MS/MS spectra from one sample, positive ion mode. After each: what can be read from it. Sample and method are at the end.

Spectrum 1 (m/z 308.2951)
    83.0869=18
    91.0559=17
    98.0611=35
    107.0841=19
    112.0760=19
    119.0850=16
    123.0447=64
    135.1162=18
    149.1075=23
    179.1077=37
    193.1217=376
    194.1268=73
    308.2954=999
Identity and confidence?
No confident match or formula. Retention 413 s.

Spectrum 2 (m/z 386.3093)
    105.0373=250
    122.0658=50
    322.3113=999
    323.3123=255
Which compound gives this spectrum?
Ion C22H44NO2S+, likely [M+H]+ of C22H43NO2S; structure open. Retention 479 s.
Structure candidates for C22H43NO2S [M+H]+, most likely first: 19% CCCCCCCCC=CCCCCCCCC(=O)NCCCS(C)=O (in silico) | 81% none of these
Peaks: 105.0373: C4H9OS+ | 322.3113: C21H40NO+ (CH4OS lost)

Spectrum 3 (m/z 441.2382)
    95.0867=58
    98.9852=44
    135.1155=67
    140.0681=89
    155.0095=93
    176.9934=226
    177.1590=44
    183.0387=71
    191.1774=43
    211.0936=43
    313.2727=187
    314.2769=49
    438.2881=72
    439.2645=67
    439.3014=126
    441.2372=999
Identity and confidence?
Ion formula probably C21H39NaO6P+. Retention 476 s.

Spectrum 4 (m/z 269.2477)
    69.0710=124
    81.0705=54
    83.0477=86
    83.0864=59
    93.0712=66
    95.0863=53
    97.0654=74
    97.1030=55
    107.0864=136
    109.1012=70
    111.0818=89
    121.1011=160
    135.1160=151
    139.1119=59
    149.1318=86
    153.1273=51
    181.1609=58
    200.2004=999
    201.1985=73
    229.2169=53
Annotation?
Ion C17H33O2+, likely [M+H]+ of C17H32O2; structure open. Some main peaks are unassigned, so the spectrum may be mixed. Retention 494 s.

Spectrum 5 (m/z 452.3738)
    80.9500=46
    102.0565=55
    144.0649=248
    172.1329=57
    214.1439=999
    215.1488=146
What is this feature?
Tentative formulas, best first: C27H50NO4+ (score 0.59, explains 48%). If C27H50NO4+: peaks explained: 214.1439 C11H20NO3+, 172.1329 C9H18NO2+, 144.0649 C6H10NO3+. Retention 551 s.

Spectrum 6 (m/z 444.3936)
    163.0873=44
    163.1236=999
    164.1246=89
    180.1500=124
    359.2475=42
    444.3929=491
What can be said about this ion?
Tentative formulas, best first: C28H50N3O+ (score 0.17, explains 76%). Small ions: 163.1236 C10H15N2+. Retention 546 s.

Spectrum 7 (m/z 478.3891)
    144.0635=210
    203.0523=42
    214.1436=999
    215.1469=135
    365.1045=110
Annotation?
Tentative formulas, best first: C29H52NO4+ (score 0.47, explains 42%). Retention 559 s.

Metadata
Source given for the study: food metagenome
Instrument: maXis
Sample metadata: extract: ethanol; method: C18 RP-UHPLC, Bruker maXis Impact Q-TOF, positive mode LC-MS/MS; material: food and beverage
Title: Global Foodomics dataset 3500
